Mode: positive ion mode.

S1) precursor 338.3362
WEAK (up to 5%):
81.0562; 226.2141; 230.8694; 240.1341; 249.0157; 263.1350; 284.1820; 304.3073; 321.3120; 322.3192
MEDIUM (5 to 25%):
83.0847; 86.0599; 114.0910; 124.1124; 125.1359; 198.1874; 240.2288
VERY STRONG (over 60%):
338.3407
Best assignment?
No confident formula. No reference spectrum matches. Elutes at 8.9 min.

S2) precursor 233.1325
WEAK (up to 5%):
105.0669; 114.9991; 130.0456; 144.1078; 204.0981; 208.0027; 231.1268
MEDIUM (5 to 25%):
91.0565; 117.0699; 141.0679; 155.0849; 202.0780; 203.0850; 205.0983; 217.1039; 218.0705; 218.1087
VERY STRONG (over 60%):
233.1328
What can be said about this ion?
Ion formula probably C18H17+. Elutes at 4.0 min.

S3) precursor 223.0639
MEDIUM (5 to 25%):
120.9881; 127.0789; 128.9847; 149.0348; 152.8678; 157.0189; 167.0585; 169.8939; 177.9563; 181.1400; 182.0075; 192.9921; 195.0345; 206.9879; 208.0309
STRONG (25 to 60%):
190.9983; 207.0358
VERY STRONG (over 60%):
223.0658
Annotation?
Likely siloxane background ion. A better scan would help confirm this. Elutes at 4.2 min.

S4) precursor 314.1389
WEAK (up to 5%):
185.1147; 270.1019; 314.1384 [C18H20NO4+ (precursor)]
MEDIUM (5 to 25%):
184.1119 [C13H14N+]; 212.1070 [C14H14NO+]; 269.1003; 286.1075 [C16H16NO4+ loss of C2H4]
VERY STRONG (over 60%):
268.0968 [C16H14NO3+ loss of C2H6O]
Best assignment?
[M+H]+ of C18H19NO4, probably Coumarin 314, CCOC(=O)c1cc2cc3c4c(c2oc1=O)CCCN4CCC3. Elutes at 4.8 min.
Candidates for C18H19NO4 [M+H]+, with the chance of each: Coumarin 314, CCOC(=O)c1cc2cc3c4c(c2oc1=O)CCCN4CCC3 (90%) | not listed (10%)

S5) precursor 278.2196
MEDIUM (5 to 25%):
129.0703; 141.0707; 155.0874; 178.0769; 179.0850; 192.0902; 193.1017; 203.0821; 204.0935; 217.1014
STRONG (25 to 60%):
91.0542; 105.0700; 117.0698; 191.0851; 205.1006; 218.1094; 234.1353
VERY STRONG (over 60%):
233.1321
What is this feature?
No confident formula. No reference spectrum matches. Elutes at 4.1 min.

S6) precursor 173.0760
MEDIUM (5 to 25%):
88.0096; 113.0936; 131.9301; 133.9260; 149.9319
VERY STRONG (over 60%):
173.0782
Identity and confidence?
Likely inorganic or metal-containing ion. A better scan would help confirm this. Elutes at 6.4 min.

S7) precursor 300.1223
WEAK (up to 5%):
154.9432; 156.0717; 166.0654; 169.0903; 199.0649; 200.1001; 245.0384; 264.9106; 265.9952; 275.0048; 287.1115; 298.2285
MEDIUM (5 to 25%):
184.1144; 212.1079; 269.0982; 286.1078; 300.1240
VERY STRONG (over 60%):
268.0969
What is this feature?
Precursor loses CH4O to 268.0969. Formula candidates: C17H18NO4+ (score 0.42, explains 35%). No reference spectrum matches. Elutes at 4.4 min.

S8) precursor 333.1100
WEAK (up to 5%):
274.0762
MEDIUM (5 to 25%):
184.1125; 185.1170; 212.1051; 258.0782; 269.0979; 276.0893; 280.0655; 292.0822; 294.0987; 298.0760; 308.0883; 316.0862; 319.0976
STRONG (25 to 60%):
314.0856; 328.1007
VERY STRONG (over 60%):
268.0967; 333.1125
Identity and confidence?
Likely metal adduct ion. Elutes at 4.9 min.

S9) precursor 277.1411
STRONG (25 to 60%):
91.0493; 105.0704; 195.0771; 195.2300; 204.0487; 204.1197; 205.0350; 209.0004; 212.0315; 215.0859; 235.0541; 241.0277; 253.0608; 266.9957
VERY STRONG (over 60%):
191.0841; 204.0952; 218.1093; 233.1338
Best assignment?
Ion formula probably C14H22NaO4+. This ion alone may not settle the call. Some main peaks are unassigned, so the spectrum may be mixed. Elutes at 4.3 min.

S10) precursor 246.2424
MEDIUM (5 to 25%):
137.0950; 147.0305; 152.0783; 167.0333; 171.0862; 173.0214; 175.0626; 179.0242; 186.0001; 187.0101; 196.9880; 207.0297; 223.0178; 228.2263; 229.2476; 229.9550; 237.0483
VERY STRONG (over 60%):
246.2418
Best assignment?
The ion is C14H32NO2+. A better scan would help confirm this. Elutes at 3.9 min.

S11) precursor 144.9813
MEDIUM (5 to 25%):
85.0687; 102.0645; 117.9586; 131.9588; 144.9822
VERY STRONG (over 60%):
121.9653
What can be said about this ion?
Likely inorganic or metal-containing ion. Elutes at 8.7 min.

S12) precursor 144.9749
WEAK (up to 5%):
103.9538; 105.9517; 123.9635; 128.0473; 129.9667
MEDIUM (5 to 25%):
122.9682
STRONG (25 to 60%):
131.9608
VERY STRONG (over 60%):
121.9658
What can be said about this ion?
Likely inorganic or metal-containing ion. A better scan would help confirm this. Elutes at 9.0 min.

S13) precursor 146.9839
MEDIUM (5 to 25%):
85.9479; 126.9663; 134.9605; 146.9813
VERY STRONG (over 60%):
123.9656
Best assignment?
Likely inorganic or metal-containing ion. Elutes at 8.8 min.

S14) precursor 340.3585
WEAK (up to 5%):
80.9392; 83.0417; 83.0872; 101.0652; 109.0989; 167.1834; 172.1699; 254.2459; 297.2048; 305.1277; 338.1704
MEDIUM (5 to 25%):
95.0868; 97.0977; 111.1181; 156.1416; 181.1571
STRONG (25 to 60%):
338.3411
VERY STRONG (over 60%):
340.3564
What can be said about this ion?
Ion formula probably C22H46NO+. A better scan would help confirm this. Elutes at 8.7 min.

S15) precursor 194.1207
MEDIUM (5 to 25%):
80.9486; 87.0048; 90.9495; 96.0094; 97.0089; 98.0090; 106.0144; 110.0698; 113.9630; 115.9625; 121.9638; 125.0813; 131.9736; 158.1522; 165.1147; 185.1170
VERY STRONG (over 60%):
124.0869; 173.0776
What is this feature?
No confident formula. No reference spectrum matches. Elutes at 7.3 min.

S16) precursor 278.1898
WEAK (up to 5%):
91.0547 [C7H7+]; 129.0686; 155.0874; 178.0739; 179.0848 [C14H11+ loss of C6H13N]; 192.0896; 202.0694; 203.0852; 204.0911; 219.1111; 234.1349
MEDIUM (5 to 25%):
105.0688 [C8H9+]; 117.0700 [C9H9+]; 191.0832; 205.1015 [C16H13+ loss of C4H11N]; 218.1088 [C17H14+•]; 233.1324 [C18H17+ loss of C2H7N]
VERY STRONG (over 60%):
278.1903 [C20H24N+ (precursor)]
Annotation?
The ion is C20H24N+. A better scan would help confirm this. Elutes at 3.9 min.

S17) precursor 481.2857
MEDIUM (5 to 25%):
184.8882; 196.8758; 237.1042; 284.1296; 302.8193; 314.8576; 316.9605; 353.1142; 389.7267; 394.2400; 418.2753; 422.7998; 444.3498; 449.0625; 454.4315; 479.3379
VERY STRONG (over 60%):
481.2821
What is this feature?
Ion formula probably C28H43NaO3P+. This ion alone may not settle the call. Elutes at 8.3 min.

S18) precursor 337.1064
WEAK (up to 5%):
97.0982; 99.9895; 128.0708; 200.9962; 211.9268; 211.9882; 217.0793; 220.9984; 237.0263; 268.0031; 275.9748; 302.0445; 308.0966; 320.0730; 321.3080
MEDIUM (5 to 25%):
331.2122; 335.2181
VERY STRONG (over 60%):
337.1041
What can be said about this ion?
Ion formula probably C18H18NaO5+. A better scan would help confirm this. Elutes at 5.2 min.

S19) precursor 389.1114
MEDIUM (5 to 25%):
133.0137; 149.0489; 151.0433; 167.0554; 189.0223; 194.9812; 207.0347; 209.0106; 217.1650; 226.0389; 248.9748; 281.0509 [C16H7F2N2O+]; 297.0782 [C17H12FNO3+•]; 317.2446; 383.0019
STRONG (25 to 60%):
299.0663 [C18H10F3O+ loss of C2H6N2O2]
VERY STRONG (over 60%):
223.0631; 225.0441
What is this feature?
Ion formula probably C20H16F3N2O3+. Elutes at 6.1 min.
Candidates for C20H17F3N2O4 [M+H-H2O]+, with the chance of each: floctafenine, O=C(OCC(O)CO)c1ccccc1Nc1ccnc2c(C(F)(F)F)cccc12 (28%) | not listed (72%)

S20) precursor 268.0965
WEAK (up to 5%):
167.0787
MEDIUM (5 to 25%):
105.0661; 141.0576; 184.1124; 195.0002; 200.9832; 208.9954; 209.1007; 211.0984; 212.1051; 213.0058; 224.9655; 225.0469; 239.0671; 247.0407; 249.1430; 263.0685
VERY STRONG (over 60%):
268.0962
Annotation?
The ion is C16H14NO3+. A better scan would help confirm this. Elutes at 4.4 min.

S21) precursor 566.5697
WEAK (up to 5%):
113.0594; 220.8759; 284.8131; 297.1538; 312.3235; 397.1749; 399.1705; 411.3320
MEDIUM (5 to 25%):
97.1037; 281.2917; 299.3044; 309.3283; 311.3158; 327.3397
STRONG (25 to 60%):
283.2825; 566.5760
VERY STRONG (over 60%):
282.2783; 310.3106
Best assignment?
Likely N-[2-(hexadecanoylamino)ethyl]octadecanamide, CCCCCCCCCCCCCCCCCC(=O)NCCNC(=O)CCCCCCCCCCCCCCC or a close isomer (C36H72N2O2, [M+H]+). Class: Fatty Acyls. The selected precursor is its M+1 isotope peak. Elutes at 8.9 min.

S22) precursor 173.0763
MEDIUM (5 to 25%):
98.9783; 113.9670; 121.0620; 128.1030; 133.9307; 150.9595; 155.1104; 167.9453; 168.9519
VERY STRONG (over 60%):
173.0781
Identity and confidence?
Likely inorganic or metal-containing ion. A better scan would help confirm this. Elutes at 7.5 min.

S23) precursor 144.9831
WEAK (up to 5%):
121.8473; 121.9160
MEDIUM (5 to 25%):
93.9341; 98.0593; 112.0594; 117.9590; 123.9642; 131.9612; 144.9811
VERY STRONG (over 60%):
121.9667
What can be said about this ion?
Likely inorganic or metal-containing ion. Elutes at 8.7 min.

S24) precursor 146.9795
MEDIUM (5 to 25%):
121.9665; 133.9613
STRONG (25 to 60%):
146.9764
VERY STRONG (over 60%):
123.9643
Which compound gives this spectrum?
Likely inorganic or metal-containing ion. Elutes at 8.9 min.

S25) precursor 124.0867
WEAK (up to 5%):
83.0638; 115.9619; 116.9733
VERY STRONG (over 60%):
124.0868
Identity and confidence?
Ion formula probably C6H10N3+. A better scan would help confirm this. Elutes at 8.2 min.
